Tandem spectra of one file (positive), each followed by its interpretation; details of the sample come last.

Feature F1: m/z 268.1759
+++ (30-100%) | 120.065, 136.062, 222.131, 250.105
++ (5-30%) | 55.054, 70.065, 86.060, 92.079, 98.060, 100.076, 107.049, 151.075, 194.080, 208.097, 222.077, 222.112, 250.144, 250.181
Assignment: By mass alone: 136.062 C5H6N5+, 120.065 C4H10NO3+, 55.054 C4H7+. Possible markers: 136.062 (protonated adenine). No confident formula. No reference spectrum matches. Retention 516 s.

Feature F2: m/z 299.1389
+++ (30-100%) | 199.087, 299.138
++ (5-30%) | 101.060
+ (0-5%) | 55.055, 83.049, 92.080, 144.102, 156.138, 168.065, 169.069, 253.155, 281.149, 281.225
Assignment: Tentative formulas, best first: C17H19N2O3+ 0.73. Top candidate: [M+H]+ of C17H18N2O3. Under C17H19N2O3+: peaks explained: 199.087 C12H11N2O+, 168.065 C8H10NO3+, 144.102 C7H14NO2+, 101.060 C5H9O2+, 83.049 C5H7O+, 55.055 C4H7+. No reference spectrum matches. Retention 533 s.

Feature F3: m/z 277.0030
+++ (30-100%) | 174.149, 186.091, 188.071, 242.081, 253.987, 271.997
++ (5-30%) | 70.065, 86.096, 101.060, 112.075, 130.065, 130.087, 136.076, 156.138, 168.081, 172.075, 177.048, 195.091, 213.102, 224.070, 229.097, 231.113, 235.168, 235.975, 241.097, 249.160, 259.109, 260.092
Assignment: By mass alone: 70.065 C4H8N+. No confident formula. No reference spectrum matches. Retention 521 s.

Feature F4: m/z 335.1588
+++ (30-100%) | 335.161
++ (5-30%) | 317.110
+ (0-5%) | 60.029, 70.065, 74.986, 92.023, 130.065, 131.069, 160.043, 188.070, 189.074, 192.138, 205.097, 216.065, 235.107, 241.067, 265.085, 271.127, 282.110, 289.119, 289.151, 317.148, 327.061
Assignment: Mass differences fit H2O to 317.148. By mass alone: 130.065 C9H8N+, 70.065 C4H8N+. No confident formula. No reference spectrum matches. Retention 533 s.

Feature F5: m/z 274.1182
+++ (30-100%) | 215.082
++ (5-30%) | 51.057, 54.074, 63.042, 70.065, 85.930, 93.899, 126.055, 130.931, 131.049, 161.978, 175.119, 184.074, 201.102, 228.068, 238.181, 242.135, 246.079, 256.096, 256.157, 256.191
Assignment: By mass alone: 126.055 C6H8NO2+, 70.065 C4H8N+. Tentative formulas, best first: C14H16N3O3+ 0.26. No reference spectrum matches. Retention 534 s.

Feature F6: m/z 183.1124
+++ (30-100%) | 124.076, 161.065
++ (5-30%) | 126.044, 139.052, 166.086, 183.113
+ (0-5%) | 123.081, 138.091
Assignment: Tentative composition C9H15N2O2+. Retention 529 s.

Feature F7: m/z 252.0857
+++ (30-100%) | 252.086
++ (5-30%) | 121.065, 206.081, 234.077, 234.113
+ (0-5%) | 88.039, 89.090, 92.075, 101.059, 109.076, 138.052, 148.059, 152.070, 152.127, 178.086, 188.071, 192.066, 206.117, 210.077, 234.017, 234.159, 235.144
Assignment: Tentative composition C12H14NO5+. This scan alone may not settle the call. Retention 521 s.
Annotated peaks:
m/z 88.039 C3H6NO2+
m/z 101.059 C5H9O2+
m/z 121.065 C8H9O+
m/z 152.070 C8H10NO2+
m/z 178.086 C10H12NO2+ (loss of C2H2O3)
m/z 188.071 C11H10NO2+ (loss of CH2O2 + H2O)
m/z 192.066 C10H10NO3+ (loss of C2H4O2)
m/z 206.081 C11H12NO3+ (loss of CH2O2)
m/z 210.077 C10H12NO4+ (loss of C2H2O)
m/z 234.077 C12H12NO4+ (loss of H2O)
m/z 252.086 precursor

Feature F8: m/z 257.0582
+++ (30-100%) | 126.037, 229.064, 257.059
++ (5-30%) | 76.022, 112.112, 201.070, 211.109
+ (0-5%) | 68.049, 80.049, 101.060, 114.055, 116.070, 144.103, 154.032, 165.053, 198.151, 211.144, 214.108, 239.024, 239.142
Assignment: Mass differences fit CO to 229.064. Tentative formulas, best first: C10H13N2O4S+ 0.25. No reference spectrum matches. Retention 518 s.

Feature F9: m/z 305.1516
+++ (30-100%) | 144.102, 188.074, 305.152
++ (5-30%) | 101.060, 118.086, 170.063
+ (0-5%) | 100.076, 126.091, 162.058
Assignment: Tentative composition C13H25N2O4S+. This scan alone may not settle the call. Retention 529 s.
Annotated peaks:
m/z 101.060 C5H9O2+
m/z 118.086 C5H12NO2+
m/z 126.091 C7H12NO+
m/z 144.102 C7H14NO2+
m/z 162.058 C6H12NO2S+
m/z 170.063 C8H12NOS+
m/z 188.074 C8H14NO2S+
m/z 305.152 precursor

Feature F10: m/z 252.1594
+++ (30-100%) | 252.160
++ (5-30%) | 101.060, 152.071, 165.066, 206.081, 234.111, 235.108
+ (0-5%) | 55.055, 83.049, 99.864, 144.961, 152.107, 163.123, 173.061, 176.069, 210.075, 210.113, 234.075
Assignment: Ion C14H22NO3+, likely [M+H]+ of C14H21NO3; structure open. Retention 516 s.
Annotated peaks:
m/z 55.055 C4H7+
m/z 83.049 C5H7O+
m/z 101.060 C5H9O2+
m/z 152.071 C8H10NO2+
m/z 152.107 C9H14NO+
m/z 210.113 C11H16NO3+ (loss of C3H6)
m/z 252.160 precursor
Structure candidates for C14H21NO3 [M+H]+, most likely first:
N-[4-(6-hydroxyhexoxy)phenyl]acetamide, CC(=O)Nc1ccc(OCCCCCCO)cc1: 0.11
other: 0.89

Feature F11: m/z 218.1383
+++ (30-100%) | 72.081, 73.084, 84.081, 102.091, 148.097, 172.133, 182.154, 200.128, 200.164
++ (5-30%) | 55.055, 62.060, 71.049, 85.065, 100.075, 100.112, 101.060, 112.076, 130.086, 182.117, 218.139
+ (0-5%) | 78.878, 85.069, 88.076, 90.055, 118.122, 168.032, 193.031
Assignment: The ion is C10H20NO4+. Retention 528 s.
Annotated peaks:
m/z 55.055 C4H7+
m/z 62.060 C2H8NO+
m/z 71.049 C4H7O+
m/z 72.081 C4H10N+
m/z 84.081 C5H10N+
m/z 85.065 C5H9O+
m/z 88.076 C4H10NO+
m/z 90.055 C3H8NO2+
m/z 100.075 C5H10NO+
m/z 100.112 C6H14N+
m/z 101.060 C5H9O2+
m/z 102.091 C5H12NO+
m/z 112.076 C6H10NO+
m/z 130.086 C6H12NO2+ (loss of C4H8O2)
m/z 148.097 C6H14NO3+ (loss of C4H6O)
m/z 172.133 C9H18NO2+ (loss of CH2O2)
m/z 182.117 C10H16NO2+ (loss of 2 H2O)
m/z 200.128 C10H18NO3+ (loss of H2O)
m/z 218.139 precursor

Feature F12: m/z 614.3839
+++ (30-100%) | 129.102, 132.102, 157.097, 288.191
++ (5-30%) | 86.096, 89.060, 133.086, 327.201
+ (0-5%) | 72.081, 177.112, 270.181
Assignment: By mass alone: 157.097 C7H13N2O2+, 133.086 C6H13O3+, 132.102 C6H14NO2+, 129.102 C6H13N2O+, 89.060 C4H9O2+, 86.096 C5H12N+. No confident formula. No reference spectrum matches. Retention 528 s.

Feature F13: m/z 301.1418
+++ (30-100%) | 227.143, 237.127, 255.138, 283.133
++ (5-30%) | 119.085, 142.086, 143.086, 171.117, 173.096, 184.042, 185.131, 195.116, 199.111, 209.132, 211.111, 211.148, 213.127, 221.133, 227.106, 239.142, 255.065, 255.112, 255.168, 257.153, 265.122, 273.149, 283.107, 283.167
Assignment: Mass differences fit CO2 to 257.153, CH2O2 to 255.138, CH2O2 + H2O to 237.127. By mass alone: 171.117 C13H15+, 142.086 C7H12NO2+, 119.085 C9H11+. No confident formula. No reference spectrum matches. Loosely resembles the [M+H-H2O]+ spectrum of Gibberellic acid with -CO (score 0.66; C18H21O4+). Retention 539 s.

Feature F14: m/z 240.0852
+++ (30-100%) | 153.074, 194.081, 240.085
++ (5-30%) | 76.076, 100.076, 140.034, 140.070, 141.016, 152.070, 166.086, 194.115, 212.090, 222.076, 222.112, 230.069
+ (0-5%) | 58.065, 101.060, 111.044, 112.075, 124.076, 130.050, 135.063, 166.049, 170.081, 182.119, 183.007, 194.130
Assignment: Mass differences fit CO to 212.090, CH2O2 to 194.081, C2H2O3 to 166.086. By mass alone: 170.081 C8H12NO3+, 152.070 C8H10NO2+, 140.034 C6H6NO3+, 130.050 C5H8NO3+, 111.044 C6H7O2+, 101.060 C5H9O2+, 100.076 C5H10NO+, 76.076 C3H10NO+, 58.065 C3H8N+. No confident formula. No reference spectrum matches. Retention 522 s.

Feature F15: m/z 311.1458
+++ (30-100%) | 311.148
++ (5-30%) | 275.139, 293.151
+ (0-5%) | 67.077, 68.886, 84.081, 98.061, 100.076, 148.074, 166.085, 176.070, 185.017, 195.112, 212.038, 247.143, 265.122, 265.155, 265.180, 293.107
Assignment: By mass alone: 100.076 C5H10NO+, 98.061 C5H8NO+, 84.081 C5H10N+. No confident formula. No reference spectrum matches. Retention 536 s.

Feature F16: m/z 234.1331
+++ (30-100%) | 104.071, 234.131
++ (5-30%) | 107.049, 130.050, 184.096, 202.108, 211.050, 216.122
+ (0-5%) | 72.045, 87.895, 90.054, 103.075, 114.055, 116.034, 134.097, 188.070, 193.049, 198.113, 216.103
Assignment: [M+H]+ of C10H19NO5; best candidate, uncertain: Methyl pantothenate, COC(=O)CCNC(=O)C(O)C(C)(C)CO. Class: Carboxylic acids and derivatives. Retention 538 s.
Annotated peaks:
m/z 103.075 C5H11O2+
m/z 104.071 C4H10NO2+
m/z 107.049 C7H7O+
m/z 114.055 C5H8NO2+
m/z 130.050 C5H8NO3+
m/z 184.096 C9H14NO3+ (loss of CH6O2)
m/z 198.113 C10H16NO3+ (loss of 2 H2O)
m/z 202.108 C9H16NO4+ (loss of CH4O)
m/z 216.122 C10H18NO4+ (loss of H2O)
Structure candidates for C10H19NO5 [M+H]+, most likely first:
Methyl pantothenate, COC(=O)CCNC(=O)C(O)C(C)(C)CO: 0.60
other: 0.40

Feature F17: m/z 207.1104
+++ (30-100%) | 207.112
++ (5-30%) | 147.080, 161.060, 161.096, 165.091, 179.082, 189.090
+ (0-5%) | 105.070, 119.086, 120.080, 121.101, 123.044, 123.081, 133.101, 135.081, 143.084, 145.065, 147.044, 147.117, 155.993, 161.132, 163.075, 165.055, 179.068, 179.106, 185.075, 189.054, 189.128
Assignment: By mass alone: 123.081 C8H11O+. No confident formula. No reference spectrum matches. Retention 542 s.

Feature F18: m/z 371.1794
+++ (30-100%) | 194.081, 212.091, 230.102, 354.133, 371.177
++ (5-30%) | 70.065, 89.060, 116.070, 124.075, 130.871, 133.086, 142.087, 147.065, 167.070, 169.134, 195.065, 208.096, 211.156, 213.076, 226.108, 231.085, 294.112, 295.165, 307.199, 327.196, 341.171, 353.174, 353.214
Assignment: By mass alone: 142.087 C7H12NO2+, 133.086 C6H13O3+, 124.075 C7H10NO+, 89.060 C4H9O2+, 70.065 C4H8N+. Possible markers: 89.060 (polyethylene glycol unit). No confident formula. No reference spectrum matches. Retention 525 s.

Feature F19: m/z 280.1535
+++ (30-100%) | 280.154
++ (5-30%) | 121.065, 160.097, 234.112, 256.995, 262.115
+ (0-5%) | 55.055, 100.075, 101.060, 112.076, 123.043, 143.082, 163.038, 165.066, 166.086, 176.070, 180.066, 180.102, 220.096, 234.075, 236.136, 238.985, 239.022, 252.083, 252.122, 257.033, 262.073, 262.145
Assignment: Tentative composition C15H22NO4+. Retention 520 s.
Annotated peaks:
m/z 55.055 C4H7+
m/z 100.075 C5H10NO+
m/z 101.060 C5H9O2+
m/z 112.076 C6H10NO+
m/z 121.065 C8H9O+
m/z 160.097 C7H14NO3+
m/z 166.086 C9H12NO2+
m/z 176.070 C10H10NO2+
m/z 180.066 C9H10NO3+
m/z 180.102 C10H14NO2+
m/z 234.112 C13H16NO3+ (loss of C2H6O)
m/z 252.122 C13H18NO4+ (loss of C2H4)
m/z 280.154 precursor

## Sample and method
Organism or sample type: Homo sapiens
Sample: material: stool; method: LC-MS/MS positive, data-dependent MS2 setting IE1; extract: lyophilized; treatment: vegan diet
Data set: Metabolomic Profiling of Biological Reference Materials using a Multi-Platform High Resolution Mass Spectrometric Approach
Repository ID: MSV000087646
